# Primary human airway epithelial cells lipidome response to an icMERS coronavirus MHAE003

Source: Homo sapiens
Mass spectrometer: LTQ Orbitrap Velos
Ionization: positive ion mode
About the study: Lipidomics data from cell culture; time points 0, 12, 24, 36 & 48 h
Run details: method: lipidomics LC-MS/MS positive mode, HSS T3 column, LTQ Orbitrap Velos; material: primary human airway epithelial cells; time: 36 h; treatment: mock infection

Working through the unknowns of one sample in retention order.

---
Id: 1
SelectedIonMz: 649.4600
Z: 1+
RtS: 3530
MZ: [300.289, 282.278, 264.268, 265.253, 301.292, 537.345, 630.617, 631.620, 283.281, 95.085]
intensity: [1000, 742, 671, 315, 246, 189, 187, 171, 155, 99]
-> Small ions: 95.085 C7H11+.

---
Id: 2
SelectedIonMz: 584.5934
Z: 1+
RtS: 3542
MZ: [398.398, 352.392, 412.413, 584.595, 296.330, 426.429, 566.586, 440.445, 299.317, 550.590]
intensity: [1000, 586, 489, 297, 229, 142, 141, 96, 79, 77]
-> Tentative composition C37H78NO3+. Confidence 0.77.
Peak formulas, by exact mass: 296.330 C20H42N+ | 352.392 C24H50N+ | 398.398 C25H52NO2+ | 412.413 C26H54NO2+ | 426.429 C27H56NO2+ | 440.445 C28H58NO2+ | 566.586 C37H76NO2+ (H2O lost) | 584.595 C37H78NO3+ (precursor)

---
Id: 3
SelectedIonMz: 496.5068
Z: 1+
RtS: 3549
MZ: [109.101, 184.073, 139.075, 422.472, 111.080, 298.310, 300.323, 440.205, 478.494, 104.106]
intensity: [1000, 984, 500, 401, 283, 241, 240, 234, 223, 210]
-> Small ions: 109.101 C8H13+, 104.106 C5H14NO+.

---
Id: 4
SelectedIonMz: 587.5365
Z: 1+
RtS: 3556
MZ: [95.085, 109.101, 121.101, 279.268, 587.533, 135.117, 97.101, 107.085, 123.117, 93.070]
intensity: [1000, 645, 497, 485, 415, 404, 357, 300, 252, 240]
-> Tentative composition C39H71O3+. Confidence 0.71.
Peak formulas, by exact mass: 93.070 C7H9+ | 95.085 C7H11+ | 97.101 C7H13+ | 107.085 C8H11+ | 109.101 C8H13+ | 121.101 C9H13+ | 123.117 C9H15+ | 135.117 C10H15+ | 279.268 C19H35O+ | 587.533 C39H71O3+ (precursor)

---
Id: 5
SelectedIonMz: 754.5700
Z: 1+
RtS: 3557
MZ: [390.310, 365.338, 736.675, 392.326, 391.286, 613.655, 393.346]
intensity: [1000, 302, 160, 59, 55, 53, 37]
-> Ion formula C43H81NO7P+; adduct and structure open. Class: Glycerophospholipids. A better scan would help confirm this. Confidence 0.97.
Peak formulas, by exact mass: 390.310 C21H45NO3P+ | 392.326 C21H47NO3P+

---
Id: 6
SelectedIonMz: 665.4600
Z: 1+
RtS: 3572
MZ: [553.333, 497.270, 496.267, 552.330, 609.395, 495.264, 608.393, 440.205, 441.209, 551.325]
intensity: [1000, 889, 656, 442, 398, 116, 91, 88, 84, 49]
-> Tentative formulas, best first: C38H65O9+ (score 0.24, explains 87%).

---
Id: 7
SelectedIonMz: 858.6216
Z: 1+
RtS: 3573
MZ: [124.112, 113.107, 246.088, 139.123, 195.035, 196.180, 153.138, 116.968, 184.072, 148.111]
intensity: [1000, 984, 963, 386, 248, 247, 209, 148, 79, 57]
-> Small ions: 153.138 C9H17N2+, 139.123 C8H15N2+, 124.112 C8H14N+, 113.107 C6H13N2+.

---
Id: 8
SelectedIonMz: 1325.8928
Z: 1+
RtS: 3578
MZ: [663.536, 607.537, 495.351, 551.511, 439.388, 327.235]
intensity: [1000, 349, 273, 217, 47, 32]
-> Tentative composition C84H127O8P2+. This ion alone may not settle the call. Much of the strong signal is not assigned to this ion.
